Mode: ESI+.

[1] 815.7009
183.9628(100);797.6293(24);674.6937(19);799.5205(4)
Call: Tentative composition C47H96N2O6P+. This scan alone may not settle the call. Much of the strong signal is not assigned to this ion. tR 1508 s.

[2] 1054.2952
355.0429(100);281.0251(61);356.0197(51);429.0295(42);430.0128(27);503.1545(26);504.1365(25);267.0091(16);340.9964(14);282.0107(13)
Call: Likely siloxane background ion. This scan alone may not settle the call. tR 1502 s.

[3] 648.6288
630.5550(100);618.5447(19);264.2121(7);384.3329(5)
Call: Ion formula C42H82NO3+; adduct and structure open. This scan alone may not settle the call. Much of the strong signal is not assigned to this ion. tR 1500 s.

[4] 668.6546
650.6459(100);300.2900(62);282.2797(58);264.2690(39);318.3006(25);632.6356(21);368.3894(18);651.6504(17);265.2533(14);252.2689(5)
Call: Probably Cer 42:0;O3, C42H85NO4, as [M+H]+. tR 1488 s.
Annotated peaks: 650.6459 C42H84NO3+ (loss of H2O); 632.6356 C42H82NO2+ (loss of 2 H2O); 368.3894 C24H50NO+; 318.3006 C18H40NO3+; 300.2900 C18H38NO2+; 282.2797 C18H36NO+; 265.2533 C18H33O+; 264.2690 C18H34N+; 252.2689 C17H34N+

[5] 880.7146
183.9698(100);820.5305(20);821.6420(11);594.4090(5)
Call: Ion formula C52H99NO7P+; adduct and structure open. This scan alone may not settle the call. Much of the strong signal is not assigned to this ion. tR 1493 s.

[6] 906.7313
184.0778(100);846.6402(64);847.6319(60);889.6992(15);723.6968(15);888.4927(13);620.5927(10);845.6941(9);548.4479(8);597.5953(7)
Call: Tentative composition C54H101NO7P+. This scan alone may not settle the call. Much of the strong signal is not assigned to this ion. tR 1494 s.

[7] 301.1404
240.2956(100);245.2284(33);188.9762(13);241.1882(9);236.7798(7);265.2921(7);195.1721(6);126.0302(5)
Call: Ion formula C16H22NaO4+; adduct and structure open. This ion alone may not settle the call. Much of the strong signal is not assigned to this ion. tR 1502 s.

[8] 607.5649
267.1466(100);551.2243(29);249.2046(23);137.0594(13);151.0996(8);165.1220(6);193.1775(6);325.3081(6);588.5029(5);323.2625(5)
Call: Ion formula C39H75O4+; adduct and structure open. This scan alone may not settle the call. tR 1502 s.

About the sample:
Species: Homo sapiens
MS platform: LTQ Velos ETD
Preparation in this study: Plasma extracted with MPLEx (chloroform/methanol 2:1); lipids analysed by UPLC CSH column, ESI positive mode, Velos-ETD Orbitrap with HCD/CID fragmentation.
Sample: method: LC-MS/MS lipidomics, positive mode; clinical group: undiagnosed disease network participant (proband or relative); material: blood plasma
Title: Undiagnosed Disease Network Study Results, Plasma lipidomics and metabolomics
